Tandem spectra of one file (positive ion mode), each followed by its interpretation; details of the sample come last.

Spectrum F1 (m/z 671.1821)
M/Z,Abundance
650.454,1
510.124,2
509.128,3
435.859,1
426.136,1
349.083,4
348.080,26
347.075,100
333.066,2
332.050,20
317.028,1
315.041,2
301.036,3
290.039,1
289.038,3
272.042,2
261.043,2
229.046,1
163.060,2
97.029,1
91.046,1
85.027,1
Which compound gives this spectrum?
Likely formula C29H34O18 ([M+H]+, ion C29H35O18+). Likely class: Flavonoids. Observed at 134 s.
Annotated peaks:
- 347.075 C17H15O8+
Candidates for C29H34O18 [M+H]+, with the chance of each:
- COc1cc(-c2oc3cc(O)c(OC)c(O)c3c(=O)c2OC2OC(COC3OC(CO)C(O)C(O)C3O)C(O)C(O)C2O)ccc1O 0.08
- Limocitrin 3-O-sophoroside, COc1cc(-c2oc3c(OC)c(O)cc(O)c3c(=O)c2OC2OC(CO)C(O)C(O)C2OC2OC(CO)C(O)C(O)C2O)ccc1O 0.03
- COc1cc(-c2oc3c(OC)c(O)cc(O)c3c(=O)c2OC2OC(COC3OC(CO)C(O)C(O)C3O)C(O)C(O)C2O)ccc1O (in silico) 0.03
- not listed 0.86

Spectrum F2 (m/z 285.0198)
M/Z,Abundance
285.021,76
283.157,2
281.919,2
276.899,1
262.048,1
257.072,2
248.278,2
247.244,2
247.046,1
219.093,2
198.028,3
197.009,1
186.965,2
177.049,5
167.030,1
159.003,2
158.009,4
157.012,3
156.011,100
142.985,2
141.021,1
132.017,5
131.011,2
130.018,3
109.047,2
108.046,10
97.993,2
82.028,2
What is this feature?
[M+H]+ of C10H9ClN4O2S, probably Sulfachloropyridazine, Nc1ccc(S(=O)(=O)Nc2ccc(Cl)nn2)cc1. Likely class: Benzene and substituted derivatives. Observed at 135 s.
Annotated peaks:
- 156.011 C6H6NO2S+ from *S(=O)(=O)c1ccc(N)cc1
- 285.021 C10H10ClN4O2S+ precursor
Candidates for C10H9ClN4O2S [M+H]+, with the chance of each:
- Sulfachloropyridazine, Nc1ccc(S(=O)(=O)Nc2ccc(Cl)nn2)cc1 0.86
- Sulfaclozine, Nc1ccc(S(=O)(=O)Nc2cncc(Cl)n2)cc1 0.04
- not listed 0.10

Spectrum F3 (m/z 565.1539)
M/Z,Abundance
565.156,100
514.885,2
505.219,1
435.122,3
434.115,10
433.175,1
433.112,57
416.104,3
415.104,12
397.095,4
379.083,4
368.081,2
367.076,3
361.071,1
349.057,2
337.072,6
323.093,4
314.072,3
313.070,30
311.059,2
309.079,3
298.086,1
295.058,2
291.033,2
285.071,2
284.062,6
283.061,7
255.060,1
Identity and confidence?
Tentatively O=c1cc(-c2ccc(O)cc2)oc2c(C3OC(CO)C(O)C(O)C3OC3OC(CO)C(O)C3O)c(O)cc(O)c12 or a related isomer (C26H28O14, [M+H]+). Likely class: Flavonoids. Observed at 136 s.
Annotated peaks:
- 283.061 C16H11O5+
- 309.079 C11H17O10+
- 313.070 C17H13O6+
- 323.093 C19H15O5+
- 337.072 C19H13O6+
- 379.083 C14H19O12+
- 397.095 C14H21O13+
- 433.112 C21H21O10+
- 565.156 C26H29O14+ precursor
Candidates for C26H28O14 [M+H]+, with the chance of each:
- Isovitexin 2''-O-arabinoside, O=c1cc(-c2ccc(O)cc2)oc2cc(O)c(C3OC(CO)C(O)C(O)C3OC3OCC(O)C(O)C3O)c(O)c12 0.10
- O=c1cc(-c2ccc(O)cc2)oc2c(C3OC(CO)C(O)C(O)C3OC3OCC(O)C(O)C3O)c(O)cc(O)c12 0.06
- O=c1cc(-c2ccc(O)cc2)oc2c(C3OC(CO)C(O)C(O)C3OC3OC(CO)C(O)C3O)c(O)cc(O)c12 0.04
- not listed 0.80

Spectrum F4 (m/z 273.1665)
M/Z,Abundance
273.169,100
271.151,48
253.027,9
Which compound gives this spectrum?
Best ion formula, uncertain: C12H26NaO5+. This ion alone may not settle the call. Observed at 140 s.

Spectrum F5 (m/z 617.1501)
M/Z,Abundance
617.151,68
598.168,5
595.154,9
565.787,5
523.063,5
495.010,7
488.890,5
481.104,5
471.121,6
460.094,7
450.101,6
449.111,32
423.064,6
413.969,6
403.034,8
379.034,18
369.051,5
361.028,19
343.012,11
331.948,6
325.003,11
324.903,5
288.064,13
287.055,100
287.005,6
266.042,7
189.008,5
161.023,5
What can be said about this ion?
Best ion formula, uncertain: C27H30NaO15+. A better scan would help confirm this. Observed at 142 s.
Annotated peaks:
- 161.023 C9H5O3+
- 287.055 C15H11O6+
- 325.003 C9H9O13+
- 361.028 C18H10NaO7+
- 423.064 C20H16NaO9+
- 471.121 C22H24NaO10+
- 481.104 C23H22NaO10+
- 523.063 C20H20NaO15+ (C7H10 lost)
- 617.151 C27H30NaO15+ precursor

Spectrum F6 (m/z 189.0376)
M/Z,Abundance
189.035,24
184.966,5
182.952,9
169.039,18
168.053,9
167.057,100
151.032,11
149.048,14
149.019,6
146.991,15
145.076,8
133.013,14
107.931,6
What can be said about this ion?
Likely siloxane background ion. A better scan would help confirm this. Observed at 143 s.

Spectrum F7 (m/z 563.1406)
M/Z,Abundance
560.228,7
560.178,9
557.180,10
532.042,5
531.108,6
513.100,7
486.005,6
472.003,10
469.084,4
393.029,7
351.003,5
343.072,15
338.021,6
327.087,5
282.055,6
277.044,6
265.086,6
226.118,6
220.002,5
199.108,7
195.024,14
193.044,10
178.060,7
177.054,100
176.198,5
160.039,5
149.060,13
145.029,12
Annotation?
Best ion formula, uncertain: C26H27O14+. A better scan would help confirm this. Observed at 146 s.
Annotated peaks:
- 145.029 C9H5O2+
- 149.060 C9H9O2+
- 177.054 C10H9O3+
- 265.086 C17H13O3+
- 327.087 C18H15O6+
- 393.029 C13H13O14+
- 513.100 C25H21O12+ (CH6O2 lost)
- 531.108 C25H23O13+ (CH4O lost)
Candidates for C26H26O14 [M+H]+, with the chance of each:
- COc1cc(C=CC(=O)OC(C(=O)O)C(O)C(OC(=O)C=Cc2ccc(O)c(OC)c2)C(O)C(=O)O)ccc1O 0.19
- COc1cc(C=CC(=O)OC(C(=O)O)C(O)C(O)C(OC(=O)C=Cc2ccc(O)c(OC)c2)C(=O)O)ccc1O (in silico) 0.06
- not listed 0.75

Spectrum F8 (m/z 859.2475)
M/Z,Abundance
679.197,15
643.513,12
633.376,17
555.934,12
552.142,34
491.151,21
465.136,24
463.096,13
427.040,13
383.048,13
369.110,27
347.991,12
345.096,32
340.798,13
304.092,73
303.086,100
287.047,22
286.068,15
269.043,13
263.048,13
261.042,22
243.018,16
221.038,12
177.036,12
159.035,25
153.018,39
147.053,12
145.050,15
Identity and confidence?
Best ion formula, uncertain: C37H47O23+. Observed at 148 s.
Annotated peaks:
- 145.050 C6H9O4+
- 153.018 C7H5O4+
- 261.042 C6H13O11+
- 269.043 C15H9O5+
- 303.086 C16H15O6+
- 345.096 C18H17O7+
- 369.110 C24H17O4+
- 491.151 C24H27O11+

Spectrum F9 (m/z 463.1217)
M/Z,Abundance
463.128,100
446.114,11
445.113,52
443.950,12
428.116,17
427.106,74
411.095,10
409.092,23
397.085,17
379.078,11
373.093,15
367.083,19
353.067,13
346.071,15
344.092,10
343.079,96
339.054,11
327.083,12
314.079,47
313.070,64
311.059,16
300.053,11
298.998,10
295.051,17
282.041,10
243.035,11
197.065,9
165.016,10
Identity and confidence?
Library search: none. Tentative formulas, best first: C25H21FN2O4P+, score 0.09. Mass differences fit H2O to 445.113, 3 H2O to 409.092. Observed at 148 s.

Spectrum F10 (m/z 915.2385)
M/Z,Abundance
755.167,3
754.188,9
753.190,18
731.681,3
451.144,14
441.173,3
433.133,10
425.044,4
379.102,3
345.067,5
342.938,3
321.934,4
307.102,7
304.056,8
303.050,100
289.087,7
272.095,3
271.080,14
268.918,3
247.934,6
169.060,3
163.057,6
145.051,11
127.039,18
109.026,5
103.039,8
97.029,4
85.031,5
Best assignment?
Likely formula C39H46O25 ([M+H]+, ion C39H47O25+). Observed at 156 s.
Annotated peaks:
- 103.039 C4H7O3+
- 127.039 C6H7O3+
- 271.080 C12H15O7+
- 289.087 C19H13O3+
- 303.050 C15H11O7+
- 307.102 C12H19O9+
- 433.133 C18H25O12+

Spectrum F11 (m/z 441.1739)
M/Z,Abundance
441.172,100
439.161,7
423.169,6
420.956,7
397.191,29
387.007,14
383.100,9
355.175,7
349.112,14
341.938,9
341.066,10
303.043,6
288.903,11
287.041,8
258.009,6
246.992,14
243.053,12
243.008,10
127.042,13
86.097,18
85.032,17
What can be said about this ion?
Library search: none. No formula scored well. Mass differences fit C3H2O3 to 355.175. Observed at 156 s.

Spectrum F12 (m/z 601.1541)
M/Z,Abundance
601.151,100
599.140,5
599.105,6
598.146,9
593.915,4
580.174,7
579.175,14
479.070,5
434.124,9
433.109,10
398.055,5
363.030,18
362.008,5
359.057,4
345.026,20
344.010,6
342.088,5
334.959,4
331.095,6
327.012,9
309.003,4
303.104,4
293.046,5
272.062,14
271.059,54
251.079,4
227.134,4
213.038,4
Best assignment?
Best ion formula, uncertain: C27H30NaO14+. A better scan would help confirm this. Observed at 159 s.
Annotated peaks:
- 213.038 C9H9O6+
- 601.151 C27H30NaO14+ precursor
Candidates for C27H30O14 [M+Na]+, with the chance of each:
- CC1OC(OCC2OC(Oc3cc(O)c4c(=O)c(O)c(-c5ccccc5)oc4c3)C(O)C(O)C2O)C(O)C(O)C1O 0.12
- CC1OC(OCC2OC(Oc3c(O)cc4oc(-c5ccccc5)cc(=O)c4c3O)C(O)C(O)C2O)C(O)C(O)C1O 0.07
- CC1OC(OCC2OC(Oc3ccc4oc(-c5ccc(O)cc5)cc(=O)c4c3O)C(O)C(O)C2O)C(O)C(O)C1O 0.06
- 7,3',4'-Trihydroxyflavone 7-rutinoside, CC1OC(OCC2OC(Oc3ccc4c(=O)cc(-c5ccc(O)c(O)c5)oc4c3)C(O)C(O)C2O)C(O)C(O)C1O 0.04
- not listed 0.71

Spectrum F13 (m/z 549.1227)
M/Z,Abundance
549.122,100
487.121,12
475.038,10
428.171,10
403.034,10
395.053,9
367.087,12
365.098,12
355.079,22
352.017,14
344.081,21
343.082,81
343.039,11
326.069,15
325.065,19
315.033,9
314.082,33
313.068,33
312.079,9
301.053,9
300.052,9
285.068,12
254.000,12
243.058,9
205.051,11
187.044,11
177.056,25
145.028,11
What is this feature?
The ion is C25H25O14+. A better scan would help confirm this. Observed at 164 s.
Annotated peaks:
- 145.028 C9H5O2+
- 187.044 C4H11O8+
- 301.053 C12H13O9+
- 313.068 C17H13O6+
- 315.033 C12H11O10+
- 343.082 C18H15O7+
- 355.079 C19H15O7+
- 365.098 C21H17O6+
- 367.087 C13H19O12+
- 487.121 C24H23O11+ (CH2O3 lost)
- 549.122 C25H25O14+ precursor

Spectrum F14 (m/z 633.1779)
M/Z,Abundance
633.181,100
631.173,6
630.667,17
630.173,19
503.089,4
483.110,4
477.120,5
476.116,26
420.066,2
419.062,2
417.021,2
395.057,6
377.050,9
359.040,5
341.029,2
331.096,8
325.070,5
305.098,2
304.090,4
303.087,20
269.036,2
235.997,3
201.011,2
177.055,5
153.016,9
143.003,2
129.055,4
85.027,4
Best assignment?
Likely COc1cc(C2CC(=O)c3c(O)cc(OC4OC(CO)C(O)C(O)C4OC4OC(C)C(O)C(O)C4O)cc3O2)ccc1O or a close isomer (C28H34O15, [M+Na]+). Observed at 166 s.
Annotated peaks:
- 129.055 C6H9O3+
- 177.055 C10H9O3+
- 303.087 C16H15O6+
- 419.062 C19H15O11+
- 633.181 C28H34NaO15+ precursor
Candidates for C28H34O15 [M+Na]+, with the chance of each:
- Hesperidin, COc1ccc(C2CC(=O)c3c(O)cc(OC4OC(COC5OC(C)C(O)C(O)C5O)C(O)C(O)C4O)cc3O2)cc1O 0.30
- Neohesperidin, COc1ccc(C2CC(=O)c3c(O)cc(OC4OC(CO)C(O)C(O)C4OC4OC(C)C(O)C(O)C4O)cc3O2)cc1O 0.09
- Clematin, COc1cc(C2CC(=O)c3c(O)cc(OC4OC(COC5OC(C)C(O)C(O)C5O)C(O)C(O)C4O)cc3O2)ccc1O 0.07
- COc1cc(C2CC(=O)c3c(O)cc(OC4OC(CO)C(O)C(O)C4OC4OC(C)C(O)C(O)C4O)cc3O2)ccc1O 0.05
- COc1ccc(C=CC(=O)c2c(O)cc(OC3OC(CO)C(O)C(O)C3OC3OC(C)C(O)C(O)C3O)cc2O)cc1O 0.04
- not listed 0.45

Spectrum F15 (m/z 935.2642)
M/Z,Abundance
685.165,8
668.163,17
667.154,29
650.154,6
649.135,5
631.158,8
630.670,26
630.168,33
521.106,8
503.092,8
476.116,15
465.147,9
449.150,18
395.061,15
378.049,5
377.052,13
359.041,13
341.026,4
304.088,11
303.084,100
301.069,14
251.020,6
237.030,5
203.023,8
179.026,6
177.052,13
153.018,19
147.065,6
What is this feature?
Likely formula C39H50O26 ([M+H]+, ion C39H51O26+). Observed at 166 s.
Annotated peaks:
- 147.065 C6H11O4+
- 153.018 C7H5O4+
- 251.020 C11H7O7+
- 301.069 C16H13O6+
- 303.084 C16H15O6+
- 341.026 C17H9O8+
- 395.061 C17H15O11+
- 649.135 C29H29O17+

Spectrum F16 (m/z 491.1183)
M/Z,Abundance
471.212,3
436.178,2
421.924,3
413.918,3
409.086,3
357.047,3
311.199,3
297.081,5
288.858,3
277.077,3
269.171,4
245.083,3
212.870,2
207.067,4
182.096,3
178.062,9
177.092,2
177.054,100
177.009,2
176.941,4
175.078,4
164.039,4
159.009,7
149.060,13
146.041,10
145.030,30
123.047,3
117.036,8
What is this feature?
Best ion formula, uncertain: C23H23O12+. A better scan would help confirm this. Observed at 174 s.
Annotated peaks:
- 149.060 C9H9O2+
- 177.054 C10H9O3+

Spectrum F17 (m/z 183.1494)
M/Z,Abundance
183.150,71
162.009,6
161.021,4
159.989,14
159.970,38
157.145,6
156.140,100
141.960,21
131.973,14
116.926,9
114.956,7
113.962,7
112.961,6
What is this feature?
The ion is C10H19N2O+. A better scan would help confirm this. Observed at 176 s.

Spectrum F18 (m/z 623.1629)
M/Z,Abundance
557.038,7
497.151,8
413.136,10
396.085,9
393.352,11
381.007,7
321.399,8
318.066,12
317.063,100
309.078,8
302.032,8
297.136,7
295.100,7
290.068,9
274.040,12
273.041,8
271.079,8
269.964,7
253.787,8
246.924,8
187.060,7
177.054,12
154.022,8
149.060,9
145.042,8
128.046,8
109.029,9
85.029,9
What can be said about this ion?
Best ion formula, uncertain: C28H31O16+. Observed at 179 s.
Annotated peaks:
- 85.029 C4H5O2+
- 109.029 C6H5O2+
- 149.060 C9H9O2+
- 177.054 C10H9O3+
- 187.060 C8H11O5+
- 271.079 C12H15O7+
- 273.041 C14H9O6+
- 295.100 C11H19O9+
- 309.078 C11H17O10+
- 317.063 C16H13O7+
- 381.007 C15H9O12+
- 413.136 C26H21O5+

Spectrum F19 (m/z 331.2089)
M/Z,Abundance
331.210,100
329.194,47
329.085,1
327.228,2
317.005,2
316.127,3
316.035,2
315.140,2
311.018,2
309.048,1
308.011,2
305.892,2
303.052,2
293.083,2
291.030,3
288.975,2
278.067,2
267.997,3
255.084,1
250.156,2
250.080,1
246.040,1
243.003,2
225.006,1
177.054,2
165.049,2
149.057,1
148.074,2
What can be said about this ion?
Best ion formula, uncertain: C15H32NaO6+. This ion alone may not settle the call. Observed at 184 s.

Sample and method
Source: Citrus sinensis
Acquired on: maXis 4G
This injection: material: leaf; extract: ethanol (100%)
Project: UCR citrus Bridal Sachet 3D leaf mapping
Keywords: citrus, orange, HLB, greening, leaf
